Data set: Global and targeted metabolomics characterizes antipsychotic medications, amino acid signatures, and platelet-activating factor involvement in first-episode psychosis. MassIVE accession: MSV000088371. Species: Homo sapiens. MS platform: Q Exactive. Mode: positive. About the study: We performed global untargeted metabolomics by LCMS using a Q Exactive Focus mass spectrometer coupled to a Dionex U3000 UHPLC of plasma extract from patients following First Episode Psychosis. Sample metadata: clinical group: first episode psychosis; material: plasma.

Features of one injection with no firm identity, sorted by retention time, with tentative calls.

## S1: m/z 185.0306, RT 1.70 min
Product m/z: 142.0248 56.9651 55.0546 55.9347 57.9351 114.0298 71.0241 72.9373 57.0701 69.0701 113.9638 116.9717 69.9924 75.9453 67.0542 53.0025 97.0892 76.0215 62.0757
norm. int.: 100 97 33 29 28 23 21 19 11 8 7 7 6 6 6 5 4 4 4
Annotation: Likely formula C5H4N4O4 ([M+H]+, ion C5H5N4O4+).

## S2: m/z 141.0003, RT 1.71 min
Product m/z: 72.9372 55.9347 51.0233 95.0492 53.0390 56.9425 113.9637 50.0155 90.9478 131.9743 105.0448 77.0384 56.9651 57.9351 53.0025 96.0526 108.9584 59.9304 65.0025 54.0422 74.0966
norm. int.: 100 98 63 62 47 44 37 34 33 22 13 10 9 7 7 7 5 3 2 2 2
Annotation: The ion is C6H5O2S+. Much of the strong signal is not assigned to this ion.

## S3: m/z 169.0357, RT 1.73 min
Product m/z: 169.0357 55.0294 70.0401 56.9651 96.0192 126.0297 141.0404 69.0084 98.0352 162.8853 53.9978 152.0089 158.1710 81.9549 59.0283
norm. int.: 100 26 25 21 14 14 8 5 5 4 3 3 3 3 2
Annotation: [M+H]+ of C5H4N4O3, probably Uric acid, O=c1[nH]c(=O)c2[nH]c(O)nc2[nH]1. Class: Imidazopyrimidines. Estimated probability 0.86.
Peak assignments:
- 169.0357 = C5H5N4O3+ (precursor)
- 141.0404 = C4H5N4O2+ loss of CO
- 126.0297 = C4H4N3O2+ loss of HNCO
- 98.0352 = C3H4N3O+ loss of C2HNO2
- 96.0192 = C3H2N3O+ loss of C2H3NO2
- 69.0084 = C2HN2O+
- 55.0294 = C2H3N2+
- 53.9978 = C2NO+
Ranked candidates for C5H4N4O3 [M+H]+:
- 0.86 Uric acid, O=c1[nH]c(=O)c2[nH]c(O)nc2[nH]1
- 0.14 something else

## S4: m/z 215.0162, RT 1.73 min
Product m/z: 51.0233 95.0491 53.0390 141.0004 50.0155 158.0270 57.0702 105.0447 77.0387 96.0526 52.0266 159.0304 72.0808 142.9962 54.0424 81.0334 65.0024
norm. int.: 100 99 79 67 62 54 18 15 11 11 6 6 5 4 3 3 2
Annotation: Ion formula probably C6H8NaO7+. This ion alone may not settle the call. Estimated probability 0.71.
Peak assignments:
- 53.0390 = C4H5+
- 51.0233 = C4H3+
- 50.0155 = C4H2+•

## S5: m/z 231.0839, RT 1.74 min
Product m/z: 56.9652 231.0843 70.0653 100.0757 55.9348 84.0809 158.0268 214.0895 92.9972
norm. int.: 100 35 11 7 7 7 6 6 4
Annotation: Small ions: 100.0757 C5H10NO+, 84.0809 C5H10N+, 70.0653 C4H8N+.

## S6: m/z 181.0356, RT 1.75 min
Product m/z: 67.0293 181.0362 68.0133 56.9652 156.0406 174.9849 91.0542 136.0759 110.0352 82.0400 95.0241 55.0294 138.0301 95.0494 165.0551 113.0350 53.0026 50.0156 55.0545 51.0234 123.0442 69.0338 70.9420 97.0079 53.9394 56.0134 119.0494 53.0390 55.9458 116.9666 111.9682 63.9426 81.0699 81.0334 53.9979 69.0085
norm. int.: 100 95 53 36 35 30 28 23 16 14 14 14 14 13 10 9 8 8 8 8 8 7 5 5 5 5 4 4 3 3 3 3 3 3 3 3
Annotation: Likely formula C6H4N4O3 ([M+H]+, ion C6H5N4O3+). Estimated probability 0.81.
Peak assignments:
- 181.0362 = C6H5N4O3+ (precursor)
- 138.0301 = C5H4N3O2+ loss of HNCO
- 113.0350 = C4H5N2O2+ loss of C2N2O
- 110.0352 = C4H4N3O+ loss of C2HNO2
- 95.0241 = C4H3N2O+ loss of C2H2N2O2
- 82.0400 = C3H4N3+ loss of C3HNO3
- 68.0133 = C3H2NO+
- 67.0293 = C3H3N2+
- 56.0134 = C2H2NO+
- 55.0294 = C2H3N2+
- 53.0026 = C3HO+
- 51.0234 = C4H3+
Ranked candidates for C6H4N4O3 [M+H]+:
- 0.23 Violapterin, Oc1cnc2c(O)nc(O)nc2n1
- 0.06 O=c1cnc2[nH]c(=O)[nH]c(=O)c2[nH]1
- 0.03 3-methylpurine-2,6,8-trione, Cn1c(=O)[nH]c(=O)c2c1=NC(=O)N=2
- 0.68 something else

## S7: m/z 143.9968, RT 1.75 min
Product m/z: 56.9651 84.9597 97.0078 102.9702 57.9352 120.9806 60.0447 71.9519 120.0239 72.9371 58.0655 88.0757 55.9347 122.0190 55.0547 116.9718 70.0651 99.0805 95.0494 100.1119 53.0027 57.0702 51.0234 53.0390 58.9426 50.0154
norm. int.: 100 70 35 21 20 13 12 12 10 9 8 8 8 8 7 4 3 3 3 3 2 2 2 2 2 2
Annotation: Not annotated.

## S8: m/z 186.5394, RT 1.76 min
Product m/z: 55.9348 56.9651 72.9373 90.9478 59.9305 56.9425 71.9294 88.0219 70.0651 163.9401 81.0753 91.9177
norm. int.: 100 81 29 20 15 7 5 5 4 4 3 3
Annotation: Reads as inorganic or metal-containing ion. Estimated probability 0.80.

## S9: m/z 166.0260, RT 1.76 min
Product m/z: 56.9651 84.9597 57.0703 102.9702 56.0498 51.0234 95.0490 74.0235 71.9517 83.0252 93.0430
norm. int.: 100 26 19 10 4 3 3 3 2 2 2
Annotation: Ion formula probably C6H9KNO2+. This ion alone may not settle the call. Much of the strong signal is not assigned to this ion.

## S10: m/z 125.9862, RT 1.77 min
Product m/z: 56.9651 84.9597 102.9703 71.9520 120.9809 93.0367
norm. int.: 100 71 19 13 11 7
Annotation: Reads as inorganic or metal-containing ion. Estimated probability 0.80.

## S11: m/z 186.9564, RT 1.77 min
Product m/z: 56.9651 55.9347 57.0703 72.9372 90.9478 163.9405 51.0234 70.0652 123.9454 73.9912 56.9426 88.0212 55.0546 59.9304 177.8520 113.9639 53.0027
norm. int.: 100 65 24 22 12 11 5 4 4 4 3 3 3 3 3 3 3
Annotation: Reads as inorganic or metal-containing ion. Estimated probability 0.80.

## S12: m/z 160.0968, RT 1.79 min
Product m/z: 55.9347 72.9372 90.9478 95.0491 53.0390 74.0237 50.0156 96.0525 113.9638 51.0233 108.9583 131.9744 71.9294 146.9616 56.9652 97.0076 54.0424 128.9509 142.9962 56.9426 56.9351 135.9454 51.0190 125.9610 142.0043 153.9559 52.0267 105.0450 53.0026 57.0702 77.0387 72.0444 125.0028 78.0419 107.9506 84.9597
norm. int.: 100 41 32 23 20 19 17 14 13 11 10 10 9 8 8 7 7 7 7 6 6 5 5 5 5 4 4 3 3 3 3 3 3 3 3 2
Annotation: Likely formula C7H13NO3 ([M+H]+, ion C7H14NO3+). Much of the strong signal is not assigned to this ion.

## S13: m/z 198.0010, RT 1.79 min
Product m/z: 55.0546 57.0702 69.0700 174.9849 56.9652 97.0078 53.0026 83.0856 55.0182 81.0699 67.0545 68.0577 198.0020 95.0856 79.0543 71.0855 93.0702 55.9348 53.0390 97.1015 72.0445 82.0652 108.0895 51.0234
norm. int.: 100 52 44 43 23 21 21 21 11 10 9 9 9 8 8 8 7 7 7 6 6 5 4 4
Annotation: Unknown.

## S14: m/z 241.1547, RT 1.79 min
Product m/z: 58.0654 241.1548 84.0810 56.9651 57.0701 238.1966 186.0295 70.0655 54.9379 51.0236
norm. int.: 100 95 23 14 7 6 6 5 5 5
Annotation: Ion formula probably C12H21N2O3+. Estimated probability 0.53.
Peak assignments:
- 241.1548 = C12H21N2O3+ (precursor)
- 84.0810 = C5H10N+
- 70.0655 = C4H8N+
- 58.0654 = C3H8N+
- 57.0701 = C4H9+
- 51.0236 = C4H3+

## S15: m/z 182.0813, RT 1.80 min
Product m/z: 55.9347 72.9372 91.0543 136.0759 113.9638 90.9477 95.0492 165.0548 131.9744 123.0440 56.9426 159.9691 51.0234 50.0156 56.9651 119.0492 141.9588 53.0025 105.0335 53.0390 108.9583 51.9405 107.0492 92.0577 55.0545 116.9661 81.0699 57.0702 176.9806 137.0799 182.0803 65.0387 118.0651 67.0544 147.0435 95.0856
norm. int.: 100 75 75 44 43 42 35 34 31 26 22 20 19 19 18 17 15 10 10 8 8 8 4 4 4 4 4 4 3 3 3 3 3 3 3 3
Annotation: The ion is C9H12NO3+. Much of the strong signal is not assigned to this ion.

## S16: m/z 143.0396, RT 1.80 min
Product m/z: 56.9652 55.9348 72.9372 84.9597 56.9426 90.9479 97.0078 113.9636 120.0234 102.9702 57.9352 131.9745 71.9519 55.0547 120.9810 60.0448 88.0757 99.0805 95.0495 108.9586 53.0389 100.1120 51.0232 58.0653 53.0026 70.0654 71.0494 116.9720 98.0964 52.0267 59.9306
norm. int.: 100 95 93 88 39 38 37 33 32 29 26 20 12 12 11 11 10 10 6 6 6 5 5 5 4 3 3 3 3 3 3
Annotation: Small ions: 95.0495 C6H7O+.
